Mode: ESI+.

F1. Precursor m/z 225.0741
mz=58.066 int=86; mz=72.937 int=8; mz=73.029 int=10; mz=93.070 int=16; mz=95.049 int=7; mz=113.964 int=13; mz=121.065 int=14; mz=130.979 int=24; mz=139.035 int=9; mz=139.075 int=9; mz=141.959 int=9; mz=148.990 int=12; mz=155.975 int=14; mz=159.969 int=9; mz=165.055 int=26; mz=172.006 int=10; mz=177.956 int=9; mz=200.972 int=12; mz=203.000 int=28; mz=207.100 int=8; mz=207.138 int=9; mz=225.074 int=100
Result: Tentative composition C9H14NaO5+. This scan alone may not settle the call. Retention time: 44 s.

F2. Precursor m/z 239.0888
mz=59.050 int=22 ann=C3H7O+ loss of C7H9NaO4; mz=73.029 int=12 ann=C3H5O2+ loss of C7H11NaO3; mz=87.044 int=4 ann=C4H7O2+ loss of C6H9NaO3; mz=89.060 int=80 ann=C4H9O2+ loss of C6H7NaO3; mz=105.034 int=42 ann=C7H5O+ loss of C3H11NaO4; mz=133.086 int=38 ann=C6H13O3+ loss of C4H3NaO2; mz=149.060 int=5 ann=C9H9O2+ loss of CH7NaO3; mz=151.096 int=4 ann=C6H15O4+ loss of C4HNaO; mz=163.076 int=37 ann=C10H11O2+ loss of H5NaO3; mz=164.080 int=4; mz=177.112 int=5; mz=179.068 int=23 ann=C8H12NaO3+ loss of C2H4O2; mz=195.123 int=43; mz=221.079 int=5 ann=C10H14NaO4+ loss of H2O; mz=239.089 int=100 ann=precursor
Result: Tentative composition C10H16NaO5+. This scan alone may not settle the call. (p = 0.74). Retention time: 42 s.

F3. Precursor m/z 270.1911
mz=69.034 int=10 ann=C4H5O+; mz=81.070 int=8 ann=C6H9+ loss of C5H19NO6; mz=84.960 int=4; mz=87.044 int=45 ann=C4H7O2+ loss of C7H21NO4; mz=95.086 int=8 ann=C7H11+ loss of C4H17NO6; mz=149.012 int=5; mz=151.039 int=5; mz=175.097 int=100 ann=C8H15O4+ loss of C3H13NO2; mz=176.100 int=5; mz=177.007 int=13; mz=193.107 int=4 ann=C8H17O5+ loss of C3H11NO; mz=201.045 int=8; mz=219.055 int=5; mz=229.038 int=5; mz=239.090 int=9; mz=247.050 int=9; mz=253.106 int=5
Result: Tentative composition C11H28NO6+. (p = 0.65). Retention time: 45 s.

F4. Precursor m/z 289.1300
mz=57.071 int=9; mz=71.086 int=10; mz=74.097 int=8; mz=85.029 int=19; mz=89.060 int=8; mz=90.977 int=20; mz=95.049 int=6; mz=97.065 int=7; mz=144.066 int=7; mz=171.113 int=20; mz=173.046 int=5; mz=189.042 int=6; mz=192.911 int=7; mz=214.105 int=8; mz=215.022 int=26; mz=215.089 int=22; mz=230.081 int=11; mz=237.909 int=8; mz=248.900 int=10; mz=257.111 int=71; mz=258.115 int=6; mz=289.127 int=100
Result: Small ions: 144.066 C6H10NO3+, 89.060 C4H9O2+, 85.029 C4H5O2+, 74.097 C4H12N+, 71.086 C5H11+, 57.071 C4H9+. No confident formula. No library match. Retention time: 40 s.

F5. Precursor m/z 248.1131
mz=56.050 int=23 ann=C3H6N+ loss of C7H12O6; mz=73.029 int=9 ann=C3H5O2+ loss of C7H13NO4; mz=74.060 int=24 ann=C3H8NO+ loss of C7H10O5; mz=101.060 int=8 ann=C5H9O2+ loss of C5H9NO4; mz=102.055 int=100 ann=C4H8NO2+ loss of C6H10O4; mz=103.058 int=6; mz=123.081 int=8 ann=C8H11O+ loss of C2H7NO5; mz=124.087 int=11; mz=149.013 int=4; mz=161.096 int=8; mz=167.107 int=7; mz=201.044 int=5; mz=202.107 int=30 ann=C9H16NO4+ loss of CH2O2; mz=213.076 int=7 ann=C10H13O5+ loss of H2O + NH3; mz=224.928 int=5; mz=248.113 int=6 ann=precursor
Result: Tentative composition C10H18NO6+. (p = 0.69). Retention time: 39 s.

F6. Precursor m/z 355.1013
mz=73.029 int=37 ann=C3H5O2+; mz=89.060 int=37 ann=C4H9O2+; mz=133.086 int=17 ann=C6H13O3+; mz=140.068 int=100; mz=192.040 int=11 ann=C8H9NaO4+•; mz=193.047 int=11 ann=C8H10NaO4+ loss of C6H10O5; mz=355.101 int=73 ann=precursor
Result: Tentative composition C14H20NaO9+. (p = 0.82). Retention time: 39 s.

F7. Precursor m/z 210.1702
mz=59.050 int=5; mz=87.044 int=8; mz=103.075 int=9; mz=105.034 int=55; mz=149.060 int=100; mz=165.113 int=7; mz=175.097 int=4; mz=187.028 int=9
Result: Tentative composition C9H24NO4+. The call may need more than this one scan. Much of the strong signal is not assigned to this ion. Retention time: 47 s.

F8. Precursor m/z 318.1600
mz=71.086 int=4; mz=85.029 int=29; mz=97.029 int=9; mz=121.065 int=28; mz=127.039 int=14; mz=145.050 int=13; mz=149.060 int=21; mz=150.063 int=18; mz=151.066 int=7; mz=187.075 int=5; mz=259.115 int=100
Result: Small ions: 97.029 C5H5O2+, 85.029 C4H5O2+. No confident formula. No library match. Retention time: 41 s.

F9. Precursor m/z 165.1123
mz=59.050 int=100 ann=C3H7O+ loss of C4H10O3; mz=89.060 int=24 ann=C4H9O2+ loss of C3H8O2; mz=103.075 int=50 ann=C5H11O2+ (piece *CCOCCOC)
Result: Likely Triethylene glycol monomethyl ether, COCCOCCOCCO (C7H16O4, [M+H]+). (p = 0.75). Retention time: 48 s.
Chance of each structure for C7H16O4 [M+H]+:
Triethylene glycol monomethyl ether, COCCOCCOCCO (75%)
something else (25%)

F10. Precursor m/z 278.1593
mz=57.071 int=25 ann=C4H9+; mz=86.060 int=35; mz=87.044 int=35 ann=C4H7O2+ loss of C8H17NO4; mz=95.049 int=12 ann=C6H7O+ loss of C6H17NO5; mz=109.064 int=15 ann=C7H9O+ loss of C5H15NO5; mz=113.060 int=13 ann=C6H9O2+ loss of C6H15NO4; mz=123.044 int=34 ann=C7H7O2+ loss of C5H17NO4; mz=132.066 int=42; mz=149.023 int=100 ann=C8H5O3+ loss of C4H19NO3; mz=151.076 int=9 ann=C9H11O2+ loss of C3H13NO4; mz=163.028 int=11; mz=195.103 int=9 ann=C11H15O3+ loss of CH9NO3; mz=207.055 int=9; mz=213.923 int=22; mz=215.023 int=9; mz=225.113 int=9 ann=C12H17O4+ loss of 2 H2O + NH3; mz=233.069 int=47; mz=235.170 int=29; mz=236.149 int=26 ann=C10H22NO5+ loss of C2H2O; mz=243.124 int=9 ann=C12H19O5+ loss of H2O + NH3; mz=251.080 int=26; mz=259.115 int=53
Result: Tentative composition C12H24NO6+. (p = 0.81). Retention time: 40 s.

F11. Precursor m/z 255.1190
mz=57.070 int=5 ann=C4H9+ loss of C7H11NaO5; mz=83.086 int=5 ann=C6H11+ loss of C5H9NaO5; mz=84.960 int=11; mz=87.044 int=100 ann=C4H7O2+ loss of C7H13NaO3; mz=89.060 int=52 ann=C4H9O2+ loss of C7H11NaO3; mz=95.086 int=5 ann=C7H11+ loss of C4H9NaO5; mz=131.071 int=13 ann=C6H11O3+ loss of C5H9NaO2; mz=133.086 int=36 ann=C6H13O3+ loss of C5H7NaO2; mz=149.060 int=13 ann=C9H9O2+ loss of C2H11NaO3; mz=163.076 int=12 ann=C10H11O2+ loss of CH9NaO3; mz=175.097 int=15 ann=C8H15O4+ loss of C3H5NaO; mz=213.923 int=15; mz=215.023 int=14; mz=215.059 int=12; mz=219.123 int=5 ann=C10H19O5+ loss of CHNa; mz=230.995 int=18; mz=232.929 int=12; mz=233.033 int=5; mz=237.075 int=5; mz=239.149 int=38; mz=250.939 int=5; mz=255.121 int=90 ann=precursor
Result: Likely formula C11H20O5 ([M+Na]+, ion C11H20NaO5+). This scan alone may not settle the call. (p = 0.73). Retention time: 42 s.

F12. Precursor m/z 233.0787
mz=60.081 int=9; mz=71.050 int=7 ann=C4H7O+ loss of C7H7NaO3; mz=83.049 int=5 ann=C5H7O+ loss of C6H7NaO3; mz=84.960 int=6; mz=85.029 int=100 ann=C4H5O2+ loss of C7H9NaO2; mz=86.032 int=7; mz=95.049 int=9 ann=C6H7O+ loss of C5H7NaO3; mz=99.044 int=16 ann=C5H7O2+ loss of C6H7NaO2; mz=109.065 int=6 ann=C7H9O+ loss of C4H5NaO3; mz=111.044 int=6 ann=C6H7O2+ loss of C5H7NaO2; mz=113.060 int=6 ann=C6H9O2+ loss of C5H5NaO2; mz=139.075 int=8 ann=C8H11O2+ loss of C3H3NaO2; mz=153.091 int=19 ann=C9H13O2+ loss of C2HNaO2; mz=163.076 int=10 ann=C10H11O2+ loss of CH3NaO2; mz=173.081 int=23 ann=C8H13O4+ loss of C3HNa; mz=181.086 int=32 ann=C10H13O3+ loss of CHNaO; mz=187.076 int=8; mz=197.081 int=8 ann=C10H13O4+ loss of CHNa; mz=199.097 int=41; mz=215.089 int=53; mz=216.093 int=7; mz=233.078 int=35 ann=precursor
Result: Tentative composition C11H14NaO4+. The call may need more than this one scan. (p = 0.74). Retention time: 42 s.

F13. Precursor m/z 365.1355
mz=140.068 int=7; mz=159.064 int=4 ann=C5H12NaO4+; mz=167.070 int=100 ann=C9H11O3+ loss of C11H11NaO2; mz=168.074 int=7; mz=207.031 int=5; mz=237.243 int=4; mz=365.137 int=81 ann=precursor
Result: Tentative composition C20H22NaO5+. Another ion of the same compound would help confirm this. (p = 0.88). Retention time: 43 s.

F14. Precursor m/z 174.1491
mz=61.040 int=22; mz=71.049 int=36 ann=C4H7O+ loss of C5H13NO; mz=74.060 int=57 ann=C3H8NO+ loss of C6H12O; mz=85.029 int=15 ann=C4H5O2+ loss of C5H15N; mz=85.065 int=13 ann=C5H9O+ loss of C4H11NO; mz=87.044 int=97 ann=C4H7O2+ loss of C5H13N; mz=95.086 int=13 ann=C7H11+ loss of C2H9NO2; mz=97.028 int=16; mz=97.065 int=32 ann=C6H9O+ loss of C3H11NO; mz=99.044 int=35; mz=99.081 int=17 ann=C6H11O+ loss of C3H9NO; mz=113.060 int=13; mz=115.075 int=52 ann=C6H11O2+ loss of C3H9N; mz=122.019 int=22; mz=127.076 int=18; mz=139.076 int=13; mz=150.014 int=37; mz=155.070 int=12; mz=155.107 int=23; mz=156.139 int=14 ann=C9H18NO+ loss of H2O; mz=157.050 int=19; mz=174.149 int=100 ann=precursor
Result: [M+H]+ of C9H19NO2; best candidate, uncertain: CC1(C)CC(O)CC(C)(C)N1O. (p = 0.55). Retention time: 39 s.
Chance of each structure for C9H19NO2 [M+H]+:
CC1(C)CC(O)CC(C)(C)N1O (55%)
3,3,7,7-tetramethyloxazepan-5-ol, CC1(C)CC(O)CC(C)(C)ON1 (3%)
something else (42%)

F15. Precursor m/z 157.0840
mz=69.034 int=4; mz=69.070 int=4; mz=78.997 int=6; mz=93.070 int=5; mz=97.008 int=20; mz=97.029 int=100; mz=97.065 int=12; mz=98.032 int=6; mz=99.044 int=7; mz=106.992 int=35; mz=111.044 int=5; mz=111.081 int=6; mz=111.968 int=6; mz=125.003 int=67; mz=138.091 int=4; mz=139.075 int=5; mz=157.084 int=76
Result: Tentative composition C6H14NaO3+. Much of the strong signal is not assigned to this ion. Retention time: 40 s.

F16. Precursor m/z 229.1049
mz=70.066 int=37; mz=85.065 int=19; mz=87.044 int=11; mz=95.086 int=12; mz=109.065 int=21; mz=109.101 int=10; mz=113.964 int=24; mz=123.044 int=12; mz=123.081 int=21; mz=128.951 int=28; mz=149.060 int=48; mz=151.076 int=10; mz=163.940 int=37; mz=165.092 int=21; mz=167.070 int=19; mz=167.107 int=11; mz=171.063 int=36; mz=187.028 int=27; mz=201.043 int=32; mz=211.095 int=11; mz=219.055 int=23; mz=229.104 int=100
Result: Losses from the precursor: H2O to 211.095. Small ions: 87.044 C4H7O2+, 70.066 C4H8N+. Possible markers: 70.066 (proline immonium). No confident formula. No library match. Retention time: 43 s.

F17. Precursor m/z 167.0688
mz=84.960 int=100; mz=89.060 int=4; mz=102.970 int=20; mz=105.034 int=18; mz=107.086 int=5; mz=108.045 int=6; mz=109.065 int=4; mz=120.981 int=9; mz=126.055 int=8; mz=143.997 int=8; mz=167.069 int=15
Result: Tentative composition C7H12NaO3+. Much of the strong signal is not assigned to this ion. Retention time: 41 s.

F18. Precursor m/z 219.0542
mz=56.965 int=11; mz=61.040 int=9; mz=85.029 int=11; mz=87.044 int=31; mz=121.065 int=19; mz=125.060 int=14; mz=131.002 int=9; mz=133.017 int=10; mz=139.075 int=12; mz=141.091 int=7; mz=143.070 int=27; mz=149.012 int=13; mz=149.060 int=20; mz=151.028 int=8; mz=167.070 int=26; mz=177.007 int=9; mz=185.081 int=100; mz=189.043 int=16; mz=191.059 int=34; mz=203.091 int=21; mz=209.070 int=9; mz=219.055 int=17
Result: Reads as calcium adduct ion (CaC7H15O5+). This scan alone may not settle the call. (p = 0.95). Retention time: 44 s.

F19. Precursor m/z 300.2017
mz=81.070 int=5 ann=C6H9+; mz=87.044 int=59 ann=C4H7O2+; mz=89.060 int=100 ann=C4H9O2+ (piece *CCOCCO); mz=131.070 int=12 ann=C6H11O3+ loss of C6H19NO4; mz=133.086 int=54 ann=C6H13O3+ (piece *CCOCCOCCO); mz=167.070 int=12; mz=177.113 int=14; mz=219.123 int=18 ann=C10H19O5+ loss of C2H11NO2; mz=221.059 int=19; mz=237.133 int=11 ann=C10H21O6+ (piece *OCCOCCOCCOCCOCCO); mz=283.148 int=5; mz=283.176 int=43 ann=C12H27O7+ loss of NH3
Result: Likely Hexaethylene glycol, OCCOCCOCCOCCOCCOCCO (C12H26O7, [M+NH4]+). Likely class: Organooxygen compounds. (p = 0.88). Retention time: 43 s.
Chance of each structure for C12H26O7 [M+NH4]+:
Hexaethylene glycol, OCCOCCOCCOCCOCCOCCO (88%)
something else (12%)

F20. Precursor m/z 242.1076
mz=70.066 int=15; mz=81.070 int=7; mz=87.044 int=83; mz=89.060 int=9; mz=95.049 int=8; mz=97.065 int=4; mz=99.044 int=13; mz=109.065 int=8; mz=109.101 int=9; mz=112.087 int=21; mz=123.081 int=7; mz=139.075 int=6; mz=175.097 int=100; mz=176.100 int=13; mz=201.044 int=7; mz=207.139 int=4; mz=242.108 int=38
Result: Small ions: 89.060 C4H9O2+, 81.070 C6H9+, 70.066 C4H8N+. Possible markers: 70.066 (proline immonium). No confident formula. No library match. Retention time: 46 s.

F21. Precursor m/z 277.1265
mz=57.070 int=5 ann=C4H9+; mz=95.050 int=5 ann=C6H7O+ loss of C4H15NaO6; mz=99.044 int=7 ann=C5H7O2+ loss of C5H15NaO5; mz=113.060 int=5 ann=C6H9O2+ loss of C4H13NaO5; mz=125.060 int=4 ann=C7H9O2+ loss of C3H13NaO5; mz=139.075 int=5 ann=C8H11O2+ loss of C2H11NaO5; mz=179.106 int=7; mz=207.102 int=7; mz=213.924 int=7; mz=216.093 int=6; mz=219.055 int=5; mz=225.113 int=7; mz=231.032 int=5; mz=231.988 int=4; mz=235.169 int=29; mz=241.105 int=4; mz=243.088 int=6; mz=243.123 int=6; mz=247.026 int=6; mz=259.115 int=77 ann=C10H20NaO6+ loss of H2O; mz=260.119 int=8; mz=277.125 int=100 ann=precursor
Result: Likely formula C10H22O7 ([M+Na]+, ion C10H22NaO7+). This scan alone may not settle the call. (p = 0.79). Retention time: 45 s.

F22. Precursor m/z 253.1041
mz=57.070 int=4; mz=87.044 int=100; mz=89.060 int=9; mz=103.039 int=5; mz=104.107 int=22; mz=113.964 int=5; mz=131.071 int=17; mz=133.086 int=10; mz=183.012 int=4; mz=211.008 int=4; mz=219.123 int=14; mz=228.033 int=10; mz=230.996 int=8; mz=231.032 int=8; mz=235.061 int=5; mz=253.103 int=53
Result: Small ions: 103.039 C4H7O3+, 89.060 C4H9O2+, 87.044 C4H7O2+. No confident formula. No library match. Retention time: 45 s.

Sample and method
Species: Homo sapiens
Acquired on: Q Exactive
Method: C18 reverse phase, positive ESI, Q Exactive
Material: feces
Time: day 2
Extract: ethanol-water (9:1)
Accession: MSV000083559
